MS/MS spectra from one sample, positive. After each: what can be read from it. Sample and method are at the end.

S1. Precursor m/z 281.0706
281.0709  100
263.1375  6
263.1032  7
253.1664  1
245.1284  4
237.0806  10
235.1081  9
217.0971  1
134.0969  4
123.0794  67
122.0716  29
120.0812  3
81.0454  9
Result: Best ion formula, uncertain: C11H13N4O3S+. (p = 0.90). It comes off at 1.0 min.
Fragment ions: 281.0709: C11H13N4O3S+ precursor; 237.0806: C10H13N4OS+; 134.0969: C9H12N+; 123.0794: C6H9N3+•; 122.0716: C6H8N3+; 81.0454: C4H5N2+

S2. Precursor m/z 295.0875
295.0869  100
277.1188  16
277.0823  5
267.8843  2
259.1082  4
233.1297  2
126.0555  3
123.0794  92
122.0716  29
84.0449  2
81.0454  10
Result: Likely formula C12H14N4O3S ([M+H]+, ion C12H15N4O3S+). (p = 0.72). It comes off at 1.0 min.
Fragment ions: 295.0869: C12H15N4O3S+ precursor; 123.0794: C6H9N3+•; 122.0716: C6H8N3+; 81.0454: C4H5N2+
Possible structures for C12H14N4O3S [M+H]+ (probability): Cc1ncc(Cn2c(C)c(CC(=O)O)sc2=O)c(N)n1 (in silico) (0.14); Cc1ncc(C[n+]2csc(C(O)C(=O)[O-])c2C)c(N)n1 (in silico) (0.03); none of these (0.83)

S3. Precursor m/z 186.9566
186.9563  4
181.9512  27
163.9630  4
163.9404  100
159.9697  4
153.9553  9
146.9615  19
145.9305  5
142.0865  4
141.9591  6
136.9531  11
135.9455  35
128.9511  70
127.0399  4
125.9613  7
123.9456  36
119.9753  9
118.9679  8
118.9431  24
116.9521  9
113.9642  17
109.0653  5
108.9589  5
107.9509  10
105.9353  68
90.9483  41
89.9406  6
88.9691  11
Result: Reads as inorganic or metal-containing ion. (p = 0.80). It comes off at 1.0 min.

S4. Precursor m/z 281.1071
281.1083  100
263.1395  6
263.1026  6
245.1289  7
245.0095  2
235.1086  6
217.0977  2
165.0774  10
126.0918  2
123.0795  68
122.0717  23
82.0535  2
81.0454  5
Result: [M+H]+ of C12H16N4O2S; best candidate, uncertain: Cc1ncc(Cn2c(C)c(CCO)sc2=O)c(N)n1. (p = 0.63). It comes off at 1.1 min.
Fragment ions: 281.1083: C12H17N4O2S+ precursor; 165.0774: C7H9N4O+; 123.0795: C6H9N3+•; 122.0717: C6H8N3+; 81.0454: C4H5N2+
Possible structures for C12H16N4O2S [M+H]+ (probability): Cc1ncc(Cn2c(C)c(CCO)sc2=O)c(N)n1 (0.63); none of these (0.37)

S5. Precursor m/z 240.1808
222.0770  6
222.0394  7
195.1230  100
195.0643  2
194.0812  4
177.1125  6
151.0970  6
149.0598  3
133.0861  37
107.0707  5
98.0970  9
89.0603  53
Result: Likely 3,6,9,12-Tetraoxatetradecan-1-ol, CCOCCOCCOCCOCCO (C10H22O5, [M+NH4]+). Class: Organooxygen compounds. (p = 0.72). It comes off at 1.3 min.
Fragment ions: 195.1230: C8H19O5+; 177.1125: C8H17O4+; 151.0970: C6H15O4+ (piece *OCCOCCOCCO); 107.0707: C4H11O3+ (piece *OCCOCCO); 89.0603: C4H9O2+
Possible structures for C10H22O5 [M+NH4]+ (probability): 3,6,9,12-Tetraoxatetradecan-1-ol, CCOCCOCCOCCOCCO (0.72); none of these (0.28)

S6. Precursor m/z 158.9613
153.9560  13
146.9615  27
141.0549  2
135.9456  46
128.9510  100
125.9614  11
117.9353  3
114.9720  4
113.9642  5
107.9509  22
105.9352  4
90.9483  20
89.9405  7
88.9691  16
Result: Reads as inorganic or metal-containing ion. (p = 0.80). It comes off at 1.4 min.

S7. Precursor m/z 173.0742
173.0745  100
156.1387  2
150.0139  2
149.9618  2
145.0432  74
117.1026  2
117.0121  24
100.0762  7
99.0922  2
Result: Likely formula C7H12N2OS ([M+H]+, ion C7H13N2OS+). (p = 0.89). It comes off at 1.5 min.
Fragment ions: 173.0745: C7H13N2OS+ precursor; 145.0432: C5H9N2OS+; 117.0121: C3H5N2OS+; 100.0762: C5H10NO+
Possible structures for C7H12N2OS [M+H]+ (probability): 3-ethyl-2-ethylimino-1,3-thiazolidin-4-one, CCN=C1SCC(=O)N1CC (0.13); 1,3-diethyl-2-sulfanylideneimidazolidin-4-one, CCN1CC(=O)N(CC)C1=S (0.09); none of these (0.78)

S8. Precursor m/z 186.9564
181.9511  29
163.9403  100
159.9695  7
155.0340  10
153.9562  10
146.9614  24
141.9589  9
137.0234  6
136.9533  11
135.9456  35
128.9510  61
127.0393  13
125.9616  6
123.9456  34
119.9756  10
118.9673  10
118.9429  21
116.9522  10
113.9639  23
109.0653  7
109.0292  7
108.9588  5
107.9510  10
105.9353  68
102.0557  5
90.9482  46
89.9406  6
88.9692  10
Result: Reads as inorganic or metal-containing ion. (p = 0.80). It comes off at 1.5 min.

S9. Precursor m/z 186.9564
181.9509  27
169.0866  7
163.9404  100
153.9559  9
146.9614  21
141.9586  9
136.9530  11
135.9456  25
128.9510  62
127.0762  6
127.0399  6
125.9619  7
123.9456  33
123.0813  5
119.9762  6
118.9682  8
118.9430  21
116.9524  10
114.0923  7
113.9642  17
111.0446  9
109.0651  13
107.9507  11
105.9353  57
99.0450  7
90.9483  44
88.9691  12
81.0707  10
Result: Reads as inorganic or metal-containing ion. (p = 0.80). It comes off at 2.2 min.

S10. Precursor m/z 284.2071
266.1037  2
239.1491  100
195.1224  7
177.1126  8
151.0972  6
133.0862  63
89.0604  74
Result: [M+NH4]+ of C12H26O6; best candidate, uncertain: 3,6,9,12,15-Pentaoxaheptadecan-1-ol, CCOCCOCCOCCOCCOCCO. Class: Organooxygen compounds. (p = 0.55). It comes off at 2.3 min.
Fragment ions: 239.1491: C10H23O6+; 195.1224: C8H19O5+; 151.0972: C6H15O4+; 133.0862: C6H13O3+; 89.0604: C4H9O2+
Possible structures for C12H26O6 [M+NH4]+ (probability): 3,6,9,12,15-Pentaoxaheptadecan-1-ol, CCOCCOCCOCCOCCOCCO (0.55); none of these (0.45)

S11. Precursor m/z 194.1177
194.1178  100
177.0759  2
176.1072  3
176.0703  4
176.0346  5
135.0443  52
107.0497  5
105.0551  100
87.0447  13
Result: The ion is C11H16NO2+. It comes off at 2.4 min.

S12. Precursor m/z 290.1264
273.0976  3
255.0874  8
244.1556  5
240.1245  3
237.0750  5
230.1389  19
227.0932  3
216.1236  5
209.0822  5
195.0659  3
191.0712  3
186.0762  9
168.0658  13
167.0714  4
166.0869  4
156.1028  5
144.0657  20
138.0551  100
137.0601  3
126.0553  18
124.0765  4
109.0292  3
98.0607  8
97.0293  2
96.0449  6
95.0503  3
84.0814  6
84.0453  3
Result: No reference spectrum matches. Formula: undetermined. Fragments with one fitting formula: 144.0657 C6H10NO3+, 84.0814 C5H10N+. It comes off at 2.4 min.

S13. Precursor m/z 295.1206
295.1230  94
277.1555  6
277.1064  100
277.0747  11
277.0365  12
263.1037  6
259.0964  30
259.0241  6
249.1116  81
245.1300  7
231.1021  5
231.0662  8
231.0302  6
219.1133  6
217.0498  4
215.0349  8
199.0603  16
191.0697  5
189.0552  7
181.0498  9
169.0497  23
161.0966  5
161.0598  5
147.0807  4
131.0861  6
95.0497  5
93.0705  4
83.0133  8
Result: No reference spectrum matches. Formula: undetermined. Fragments with one fitting formula: 131.0861 C10H11+, 83.0133 C4H3O2+. It comes off at 2.5 min.

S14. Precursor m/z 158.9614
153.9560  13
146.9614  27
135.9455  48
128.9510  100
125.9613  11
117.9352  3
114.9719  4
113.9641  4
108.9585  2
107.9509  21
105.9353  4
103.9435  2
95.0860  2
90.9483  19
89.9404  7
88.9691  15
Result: Reads as inorganic or metal-containing ion. (p = 0.80). It comes off at 2.5 min.

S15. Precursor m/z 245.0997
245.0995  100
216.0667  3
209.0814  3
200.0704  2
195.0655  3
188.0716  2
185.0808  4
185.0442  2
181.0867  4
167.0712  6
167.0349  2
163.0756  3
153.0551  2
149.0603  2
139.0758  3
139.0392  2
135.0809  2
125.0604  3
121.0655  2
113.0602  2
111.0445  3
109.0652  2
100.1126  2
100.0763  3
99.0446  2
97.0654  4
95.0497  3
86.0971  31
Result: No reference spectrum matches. Formula: undetermined. Fragments with one fitting formula: 86.0971 C5H12N+. Often a marker: 86.0971 (leucine or isoleucine immonium); isomers are possible. It comes off at 2.6 min.

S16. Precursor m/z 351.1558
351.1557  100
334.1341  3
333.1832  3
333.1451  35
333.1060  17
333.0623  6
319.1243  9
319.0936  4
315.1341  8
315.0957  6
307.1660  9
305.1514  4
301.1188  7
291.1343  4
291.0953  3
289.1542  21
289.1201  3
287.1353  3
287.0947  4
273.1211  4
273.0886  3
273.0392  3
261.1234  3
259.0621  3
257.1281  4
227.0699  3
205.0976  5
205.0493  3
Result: Best ion formula, uncertain: C17H23N2O6+. A better scan would help confirm this. (p = 0.87). It comes off at 2.6 min.
Fragment ions: 351.1557: C17H23N2O6+ precursor; 333.1451: C17H21N2O5+; 315.1341: C17H19N2O4+; 307.1660: C16H23N2O4+; 305.1514: C16H21N2O4+; 301.1188: C16H17N2O4+; 291.1343: C15H19N2O4+; 289.1542: C16H21N2O3+; 289.1201: C15H17N2O4+; 273.1211: C12H19NO6+•; 273.0886: C14H13N2O4+; 261.1234: C14H17N2O3+; 259.0621: C14H11O5+; 257.1281: C15H17N2O2+; 227.0699: C14H11O3+; 205.0976: C11H13N2O2+; 205.0493: C11H9O4+

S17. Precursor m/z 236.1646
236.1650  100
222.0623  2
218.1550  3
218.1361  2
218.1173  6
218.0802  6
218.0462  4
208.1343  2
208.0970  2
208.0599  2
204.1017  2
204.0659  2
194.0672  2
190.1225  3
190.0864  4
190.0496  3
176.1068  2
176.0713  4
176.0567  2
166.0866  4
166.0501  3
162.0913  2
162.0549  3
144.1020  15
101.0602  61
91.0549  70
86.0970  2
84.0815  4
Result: The ion is C14H22NO2+. (p = 0.99). It comes off at 2.7 min.
Fragment ions: 236.1650: C14H22NO2+ precursor; 218.1550: C14H20NO+; 166.0866: C9H12NO2+; 144.1020: C7H14NO2+; 101.0602: C5H9O2+; 91.0549: C7H7+; 84.0815: C5H10N+
Possible structures (probability): benzyl-(4-methoxy-4-oxobutyl)-dimethylazanium, COC(=O)CCC[N+](C)(C)Cc1ccccc1 as [M]+ (0.24); 5-(1-phenylpropan-2-ylamino)pentanoic acid, CC(Cc1ccccc1)NCCCCC(=O)O as [M+H]+ (0.05); none of these (0.71)

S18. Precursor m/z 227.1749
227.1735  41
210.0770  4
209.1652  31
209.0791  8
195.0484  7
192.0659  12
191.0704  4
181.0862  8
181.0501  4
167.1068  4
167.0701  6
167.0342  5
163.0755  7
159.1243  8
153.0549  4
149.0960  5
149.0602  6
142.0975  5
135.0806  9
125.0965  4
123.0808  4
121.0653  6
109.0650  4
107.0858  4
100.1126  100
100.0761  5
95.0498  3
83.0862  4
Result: Likely formula C12H22N2O2 ([M+H]+, ion C12H23N2O2+). (p = 0.76). It comes off at 2.7 min.
Fragment ions: 209.1652: C12H21N2O+; 149.0960: C10H13O+; 135.0806: C9H11O+; 121.0653: C8H9O+; 109.0650: C7H9O+; 107.0858: C8H11+; 100.1126: C6H14N+; 100.0761: C5H10NO+

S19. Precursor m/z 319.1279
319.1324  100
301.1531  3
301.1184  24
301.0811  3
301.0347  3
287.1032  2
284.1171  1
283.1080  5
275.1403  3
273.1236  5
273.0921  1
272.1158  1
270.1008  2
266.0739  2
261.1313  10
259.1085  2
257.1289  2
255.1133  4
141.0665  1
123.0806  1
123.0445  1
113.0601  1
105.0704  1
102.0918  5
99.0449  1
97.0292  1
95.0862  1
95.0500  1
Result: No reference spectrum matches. Formula: undetermined. Neutral losses: H2O to 301.1184, 2 H2O to 283.1080, CH2O2 to 273.1236, CH2O2 + H2O to 255.1133. Fragments with one fitting formula: 105.0704 C8H9+, 97.0292 C5H5O2+, 95.0500 C6H7O+. It comes off at 2.7 min.

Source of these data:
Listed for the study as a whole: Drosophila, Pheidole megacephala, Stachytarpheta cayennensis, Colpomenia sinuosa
Instrument: Q Exactive
Sample metadata: latitude and longitude as deposited: 21.64 N, 158.06 W; method: C18 reverse phase, positive mode, Q Exactive; material: seawater dissolved organic matter; extract: methanol (100%)
Data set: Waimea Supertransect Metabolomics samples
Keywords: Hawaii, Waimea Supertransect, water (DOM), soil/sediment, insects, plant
